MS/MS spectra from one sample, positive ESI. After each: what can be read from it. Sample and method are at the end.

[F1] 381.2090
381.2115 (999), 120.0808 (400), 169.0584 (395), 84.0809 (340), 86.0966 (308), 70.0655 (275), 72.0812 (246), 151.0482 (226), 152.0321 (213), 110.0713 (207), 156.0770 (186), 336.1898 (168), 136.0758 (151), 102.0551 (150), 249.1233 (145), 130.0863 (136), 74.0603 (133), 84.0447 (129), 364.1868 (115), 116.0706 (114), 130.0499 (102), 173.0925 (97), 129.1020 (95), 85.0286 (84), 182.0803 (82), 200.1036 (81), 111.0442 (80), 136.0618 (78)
Ion C16H30N4NaO5+, likely [M+Na]+ of C16H30N4O5; structure open. This scan alone may not settle the call. Confidence 0.78. RT = 0.6 min

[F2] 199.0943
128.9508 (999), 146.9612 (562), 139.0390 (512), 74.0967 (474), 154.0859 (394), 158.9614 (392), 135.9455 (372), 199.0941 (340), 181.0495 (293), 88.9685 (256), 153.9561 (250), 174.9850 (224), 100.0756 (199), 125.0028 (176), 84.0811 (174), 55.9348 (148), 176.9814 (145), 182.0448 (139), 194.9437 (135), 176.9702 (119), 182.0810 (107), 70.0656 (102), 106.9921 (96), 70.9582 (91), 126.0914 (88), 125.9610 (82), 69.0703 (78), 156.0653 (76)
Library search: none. Formula: undetermined. Low-mass fragments fit 70.0656 C4H8N+, 69.0703 C5H9+. RT = 0.7 min

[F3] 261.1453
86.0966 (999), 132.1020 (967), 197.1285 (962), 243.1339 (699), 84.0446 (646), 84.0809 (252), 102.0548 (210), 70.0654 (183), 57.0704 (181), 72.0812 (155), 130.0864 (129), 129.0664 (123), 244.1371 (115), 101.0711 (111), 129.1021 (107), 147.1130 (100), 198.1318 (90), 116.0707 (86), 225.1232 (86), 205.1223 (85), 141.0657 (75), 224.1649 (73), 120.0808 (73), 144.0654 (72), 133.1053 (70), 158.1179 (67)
[M+H]+ of C11H20N2O5; a weak lead is Glu-Leu, CC(C)CC(NC(=O)C(N)CCC(=O)O)C(=O)O or something close to it. Likely class: Carboxylic acids and derivatives. Confidence 0.52. RT = 0.7 min.
Candidates for C11H20N2O5 [M+H]+, with the chance of each: 0.41 Glu-Leu, CC(C)CC(NC(=O)C(N)CCC(=O)O)C(=O)O | 0.59 not listed

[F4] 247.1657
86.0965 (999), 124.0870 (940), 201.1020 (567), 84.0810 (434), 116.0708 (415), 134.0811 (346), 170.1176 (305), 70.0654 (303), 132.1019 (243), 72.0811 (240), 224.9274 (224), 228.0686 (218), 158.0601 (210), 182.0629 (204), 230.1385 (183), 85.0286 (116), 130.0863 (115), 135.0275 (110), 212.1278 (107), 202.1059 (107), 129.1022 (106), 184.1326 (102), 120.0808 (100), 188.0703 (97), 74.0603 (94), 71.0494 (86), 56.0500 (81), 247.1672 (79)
Best ion formula, uncertain: C11H23N2O4+. Likely class: Carboxylic acids and derivatives. Confidence 0.53. RT = 1.0 min

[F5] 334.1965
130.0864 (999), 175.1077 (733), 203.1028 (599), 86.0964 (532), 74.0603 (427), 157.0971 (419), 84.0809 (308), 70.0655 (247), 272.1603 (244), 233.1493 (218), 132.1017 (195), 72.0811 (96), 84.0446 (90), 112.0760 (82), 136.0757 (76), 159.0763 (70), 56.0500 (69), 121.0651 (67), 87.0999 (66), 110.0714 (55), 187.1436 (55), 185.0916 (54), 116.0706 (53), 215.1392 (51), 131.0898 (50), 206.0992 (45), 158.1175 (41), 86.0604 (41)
[M+H]+ of C14H27N3O6; a weak lead is Thr-Thr-Leu, CC(C)CC(NC(=O)C(NC(=O)C(N)C(C)O)C(C)O)C(=O)O or something close to it. Likely class: Polypeptides. Confidence 0.51. RT = 1.1 min.
Candidates for C14H27N3O6 [M+H]+, with the chance of each: 0.15 Thr-Thr-Leu, CC(C)CC(NC(=O)C(NC(=O)C(N)C(C)O)C(C)O)C(=O)O | 0.11 Thr-Thr-Ile, CCC(C)C(NC(=O)C(NC(=O)C(N)C(C)O)C(C)O)C(=O)O | 0.74 not listed

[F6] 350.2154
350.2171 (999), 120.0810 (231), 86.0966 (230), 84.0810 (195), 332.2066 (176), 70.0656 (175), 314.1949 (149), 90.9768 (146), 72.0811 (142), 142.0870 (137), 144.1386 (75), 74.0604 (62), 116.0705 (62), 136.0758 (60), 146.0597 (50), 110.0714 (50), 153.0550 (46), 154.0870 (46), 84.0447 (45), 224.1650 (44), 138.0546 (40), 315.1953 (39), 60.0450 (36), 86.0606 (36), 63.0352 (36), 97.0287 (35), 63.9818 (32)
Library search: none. Tentative formulas, best first: C16H32NO7+ 0.89; C20H32NO2S+ 0.09. If right, neutral C16H31NO7, [M+H]+. Mass differences fit H2O to 332.2066, 2 H2O to 314.1949. Low-mass fragments fit 120.0810 C8H10N+, 86.0966 C5H12N+, 84.0810 C5H10N+, 72.0811 C4H10N+, 70.0656 C4H8N+. Commonly read as 120.0810 (phenylalanine immonium), 86.0966 (leucine or isoleucine immonium), 84.0810 (lysine or pipecolate immonium), though other structures fit. RT = 1.1 min

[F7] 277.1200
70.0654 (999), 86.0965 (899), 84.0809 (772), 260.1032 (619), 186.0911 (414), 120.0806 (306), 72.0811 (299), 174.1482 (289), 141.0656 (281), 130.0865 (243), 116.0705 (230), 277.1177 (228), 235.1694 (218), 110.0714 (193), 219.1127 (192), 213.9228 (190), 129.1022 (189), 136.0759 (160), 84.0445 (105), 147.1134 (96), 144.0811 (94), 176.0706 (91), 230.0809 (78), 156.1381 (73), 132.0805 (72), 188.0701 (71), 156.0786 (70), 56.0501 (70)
Ion C14H17N2O4+, likely [M+H]+ of C14H16N2O4; structure open. Confidence 0.77. RT = 1.5 min

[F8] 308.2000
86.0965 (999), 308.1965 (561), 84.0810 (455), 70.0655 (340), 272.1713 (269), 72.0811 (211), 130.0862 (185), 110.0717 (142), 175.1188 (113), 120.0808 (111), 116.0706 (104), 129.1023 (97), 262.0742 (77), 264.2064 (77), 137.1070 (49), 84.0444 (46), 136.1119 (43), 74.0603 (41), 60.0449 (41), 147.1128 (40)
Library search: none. Tentative formulas, best first: C21H26NO+ 0.63. If right, neutral C21H25NO, [M+H]+. Low-mass fragments fit 120.0808 C8H10N+, 86.0965 C5H12N+, 84.0810 C5H10N+, 72.0811 C4H10N+, 70.0655 C4H8N+. Commonly read as 86.0965 (leucine or isoleucine immonium), 84.0810 (lysine or pipecolate immonium), 70.0655 (proline immonium), though other structures fit. RT = 1.5 min

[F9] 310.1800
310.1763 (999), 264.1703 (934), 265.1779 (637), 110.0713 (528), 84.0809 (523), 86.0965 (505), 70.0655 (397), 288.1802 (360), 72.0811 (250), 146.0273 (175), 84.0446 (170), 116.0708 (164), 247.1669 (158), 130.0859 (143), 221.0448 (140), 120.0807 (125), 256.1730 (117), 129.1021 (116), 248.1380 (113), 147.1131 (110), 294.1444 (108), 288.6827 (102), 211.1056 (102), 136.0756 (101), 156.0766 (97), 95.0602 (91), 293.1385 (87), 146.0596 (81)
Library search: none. Formula: undetermined. Low-mass fragments fit 86.0965 C5H12N+, 84.0809 C5H10N+, 84.0446 C4H6NO+, 72.0811 C4H10N+, 70.0655 C4H8N+. Commonly read as 86.0965 (leucine or isoleucine immonium), 84.0809 (lysine or pipecolate immonium), 84.0446 (glutamate or glutamine fragment), though other structures fit. RT = 1.8 min

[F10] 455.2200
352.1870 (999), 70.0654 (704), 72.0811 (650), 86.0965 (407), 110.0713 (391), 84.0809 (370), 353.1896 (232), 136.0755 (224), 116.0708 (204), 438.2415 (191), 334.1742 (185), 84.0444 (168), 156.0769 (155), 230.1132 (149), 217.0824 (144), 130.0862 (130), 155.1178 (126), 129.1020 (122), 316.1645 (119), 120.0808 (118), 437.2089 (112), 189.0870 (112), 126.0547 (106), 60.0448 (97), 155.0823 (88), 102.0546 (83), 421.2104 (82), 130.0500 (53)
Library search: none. Formula: undetermined. Mass differences fit H2O to 437.2089. Low-mass fragments fit 116.0708 C5H10NO2+, 86.0965 C5H12N+, 84.0809 C5H10N+, 72.0811 C4H10N+, 70.0654 C4H8N+. Commonly read as 86.0965 (leucine or isoleucine immonium), 84.0809 (lysine or pipecolate immonium), 70.0654 (proline immonium), though other structures fit. RT = 1.8 min

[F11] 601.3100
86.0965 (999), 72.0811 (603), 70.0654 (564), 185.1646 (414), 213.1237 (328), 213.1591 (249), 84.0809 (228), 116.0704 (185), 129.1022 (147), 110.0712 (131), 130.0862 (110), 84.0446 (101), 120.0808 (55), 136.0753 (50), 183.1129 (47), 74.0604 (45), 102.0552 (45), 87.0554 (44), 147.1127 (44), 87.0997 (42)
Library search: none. Formula: undetermined. Low-mass fragments fit 116.0704 C5H10NO2+, 86.0965 C5H12N+, 84.0809 C5H10N+, 72.0811 C4H10N+, 70.0654 C4H8N+. Commonly read as 86.0965 (leucine or isoleucine immonium), 84.0809 (lysine or pipecolate immonium), 70.0654 (proline immonium), though other structures fit. RT = 2.0 min

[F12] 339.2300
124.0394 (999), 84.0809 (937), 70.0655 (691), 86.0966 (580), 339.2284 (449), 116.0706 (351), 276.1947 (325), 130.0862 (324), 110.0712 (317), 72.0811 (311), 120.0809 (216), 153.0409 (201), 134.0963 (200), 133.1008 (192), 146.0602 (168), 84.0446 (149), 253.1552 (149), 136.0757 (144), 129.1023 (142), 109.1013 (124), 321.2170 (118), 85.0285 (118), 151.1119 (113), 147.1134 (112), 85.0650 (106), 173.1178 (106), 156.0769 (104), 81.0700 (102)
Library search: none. Formula: undetermined. Low-mass fragments fit 116.0706 C5H10NO2+, 86.0966 C5H12N+, 84.0809 C5H10N+, 72.0811 C4H10N+, 70.0655 C4H8N+. Commonly read as 86.0966 (leucine or isoleucine immonium), 84.0809 (lysine or pipecolate immonium), 70.0655 (proline immonium), though other structures fit. RT = 2.0 min

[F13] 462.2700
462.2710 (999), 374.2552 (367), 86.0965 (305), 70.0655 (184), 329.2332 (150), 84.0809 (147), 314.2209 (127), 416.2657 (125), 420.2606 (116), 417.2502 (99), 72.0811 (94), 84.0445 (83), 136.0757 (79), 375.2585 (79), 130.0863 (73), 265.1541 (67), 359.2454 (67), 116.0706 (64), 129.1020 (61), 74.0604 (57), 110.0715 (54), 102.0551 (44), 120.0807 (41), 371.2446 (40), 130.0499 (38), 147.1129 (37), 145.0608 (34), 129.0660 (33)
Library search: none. Formula: undetermined. Mass differences fit C2H2O to 420.2606, CH3NO to 417.2502, CH2O2 to 416.2657. Low-mass fragments fit 86.0965 C5H12N+, 84.0809 C5H10N+, 84.0445 C4H6NO+, 72.0811 C4H10N+, 70.0655 C4H8N+. Commonly read as 86.0965 (leucine or isoleucine immonium), 84.0809 (lysine or pipecolate immonium), 84.0445 (glutamate or glutamine fragment), though other structures fit. RT = 2.1 min

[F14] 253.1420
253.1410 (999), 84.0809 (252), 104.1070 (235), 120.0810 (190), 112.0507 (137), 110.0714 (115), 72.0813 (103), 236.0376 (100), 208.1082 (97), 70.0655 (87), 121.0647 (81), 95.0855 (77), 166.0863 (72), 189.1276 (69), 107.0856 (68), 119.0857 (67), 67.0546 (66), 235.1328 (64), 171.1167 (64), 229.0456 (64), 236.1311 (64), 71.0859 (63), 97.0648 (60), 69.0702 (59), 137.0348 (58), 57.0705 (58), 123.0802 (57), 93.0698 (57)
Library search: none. Formula: undetermined. Mass differences fit H2O to 235.1328, C6H10O4 to 107.0856. Low-mass fragments fit 120.0810 C8H10N+, 104.1070 C5H14NO+, 84.0809 C5H10N+, 72.0813 C4H10N+, 70.0655 C4H8N+. Commonly read as 120.0810 (phenylalanine immonium), 104.1070 (choline), 84.0809 (lysine or pipecolate immonium), though other structures fit. RT = 2.2 min

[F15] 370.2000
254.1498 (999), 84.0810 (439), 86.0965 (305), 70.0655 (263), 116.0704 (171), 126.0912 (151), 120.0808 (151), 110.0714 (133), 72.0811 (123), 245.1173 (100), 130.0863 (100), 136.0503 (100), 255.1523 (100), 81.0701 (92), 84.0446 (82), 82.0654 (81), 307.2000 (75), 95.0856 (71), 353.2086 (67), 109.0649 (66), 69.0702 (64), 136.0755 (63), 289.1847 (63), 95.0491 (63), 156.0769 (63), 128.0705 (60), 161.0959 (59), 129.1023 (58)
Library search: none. Formula: undetermined. Low-mass fragments fit 120.0808 C8H10N+, 116.0704 C5H10NO2+, 86.0965 C5H12N+, 84.0810 C5H10N+, 70.0655 C4H8N+. Commonly read as 120.0808 (phenylalanine immonium), 86.0965 (leucine or isoleucine immonium), 84.0810 (lysine or pipecolate immonium), though other structures fit. RT = 2.4 min

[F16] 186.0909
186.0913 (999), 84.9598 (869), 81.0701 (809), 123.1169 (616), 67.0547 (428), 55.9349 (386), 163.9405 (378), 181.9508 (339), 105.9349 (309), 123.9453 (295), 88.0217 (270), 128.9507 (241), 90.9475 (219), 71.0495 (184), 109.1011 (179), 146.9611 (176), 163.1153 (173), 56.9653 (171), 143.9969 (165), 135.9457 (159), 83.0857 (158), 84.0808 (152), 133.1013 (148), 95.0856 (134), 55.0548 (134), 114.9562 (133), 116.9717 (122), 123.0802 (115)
The ion is C12H12NO+. Possibly formed in the source. Some main peaks are unassigned, so the spectrum may be mixed. RT = 2.4 min

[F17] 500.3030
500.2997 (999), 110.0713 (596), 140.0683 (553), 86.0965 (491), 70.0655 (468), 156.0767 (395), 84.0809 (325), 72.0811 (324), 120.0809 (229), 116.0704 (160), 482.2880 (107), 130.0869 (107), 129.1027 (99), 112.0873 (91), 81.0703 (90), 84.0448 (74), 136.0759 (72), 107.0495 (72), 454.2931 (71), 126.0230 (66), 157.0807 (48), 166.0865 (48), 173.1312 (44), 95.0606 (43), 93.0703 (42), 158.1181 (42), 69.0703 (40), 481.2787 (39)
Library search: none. Formula: undetermined. Low-mass fragments fit 120.0809 C8H10N+, 86.0965 C5H12N+, 84.0809 C5H10N+, 72.0811 C4H10N+, 70.0655 C4H8N+. Commonly read as 120.0809 (phenylalanine immonium), 86.0965 (leucine or isoleucine immonium), 84.0809 (lysine or pipecolate immonium), though other structures fit. RT = 2.7 min

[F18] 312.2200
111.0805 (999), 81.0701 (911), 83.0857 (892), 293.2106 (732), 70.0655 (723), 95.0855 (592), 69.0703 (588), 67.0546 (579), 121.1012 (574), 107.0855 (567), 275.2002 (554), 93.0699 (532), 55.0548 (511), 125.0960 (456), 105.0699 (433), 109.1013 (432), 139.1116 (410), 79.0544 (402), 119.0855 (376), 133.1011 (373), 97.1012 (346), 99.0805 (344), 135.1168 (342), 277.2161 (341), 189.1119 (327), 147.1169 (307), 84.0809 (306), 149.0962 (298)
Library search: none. Formula: undetermined. Low-mass fragments fit 95.0855 C7H11+, 83.0857 C6H11+, 81.0701 C6H9+, 70.0655 C4H8N+, 69.0703 C5H9+. Commonly read as 70.0655 (proline immonium), though other structures fit. RT = 2.9 min

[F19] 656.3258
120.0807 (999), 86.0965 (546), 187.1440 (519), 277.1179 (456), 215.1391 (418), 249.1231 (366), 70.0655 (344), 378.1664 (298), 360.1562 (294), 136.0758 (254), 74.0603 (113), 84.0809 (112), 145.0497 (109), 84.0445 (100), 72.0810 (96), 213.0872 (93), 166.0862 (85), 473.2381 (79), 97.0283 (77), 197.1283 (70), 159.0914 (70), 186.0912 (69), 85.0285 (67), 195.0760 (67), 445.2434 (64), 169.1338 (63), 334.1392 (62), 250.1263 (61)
Ion C33H46N5O9+, likely [M+H]+ of C33H45N5O9; structure open. Likely class: Carboxylic acids and derivatives. This scan alone may not settle the call. Confidence 0.87. RT = 3.0 min.
Candidates for C33H45N5O9 [M+H]+, with the chance of each: 0.06 CCC(C)C(NC(=O)C(NC(=O)C(CCC(=O)O)NC(=O)C(N)Cc1ccccc1)C(C)O)C(=O)NC(Cc1ccccc1)C(=O)O (in silico) | 0.05 CC(C)CC(NC(=O)C(NC(=O)C(CCC(=O)O)NC(=O)C(N)Cc1ccccc1)C(C)O)C(=O)NC(Cc1ccccc1)C(=O)O (in silico) | 0.89 not listed

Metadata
Organism or sample type: Mus musculus
Instrument: Q Exactive
Preparation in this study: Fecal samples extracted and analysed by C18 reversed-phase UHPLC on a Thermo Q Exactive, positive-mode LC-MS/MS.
Sample metadata: time: before sleep disruption; material: feces; strain: C57BL/6N; latitude and longitude as deposited: 42.06 N, 87.67 W; method: C18 RP UHPLC, Q Exactive, positive mode; treatment: control (no sleep disruption); medium: regular chow diet
Dataset: ONR MouseStudy
